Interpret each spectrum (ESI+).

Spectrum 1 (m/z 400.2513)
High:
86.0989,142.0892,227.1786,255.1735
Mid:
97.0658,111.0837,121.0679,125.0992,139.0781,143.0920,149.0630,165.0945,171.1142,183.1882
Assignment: By mass alone: 97.0658 C6H9O+. No formula scored well. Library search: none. Observed at 246 s.

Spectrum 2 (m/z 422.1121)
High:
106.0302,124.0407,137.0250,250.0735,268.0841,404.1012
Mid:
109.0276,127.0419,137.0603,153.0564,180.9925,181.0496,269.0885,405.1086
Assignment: C19H20NO10+; most likely C19H19NO10 as [M+H]+. No structure assigned. Observed at 172 s.

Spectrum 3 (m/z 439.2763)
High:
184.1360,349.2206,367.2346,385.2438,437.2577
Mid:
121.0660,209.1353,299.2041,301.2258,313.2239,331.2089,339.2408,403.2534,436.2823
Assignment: Losses from the precursor: 2 H2O to 403.2534, 3 H2O to 385.2438. By mass alone: 121.0660 C8H9O+. No formula scored well. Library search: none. Observed at 244 s.

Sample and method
Species: Homo sapiens
Acquired on: maXis
Preparation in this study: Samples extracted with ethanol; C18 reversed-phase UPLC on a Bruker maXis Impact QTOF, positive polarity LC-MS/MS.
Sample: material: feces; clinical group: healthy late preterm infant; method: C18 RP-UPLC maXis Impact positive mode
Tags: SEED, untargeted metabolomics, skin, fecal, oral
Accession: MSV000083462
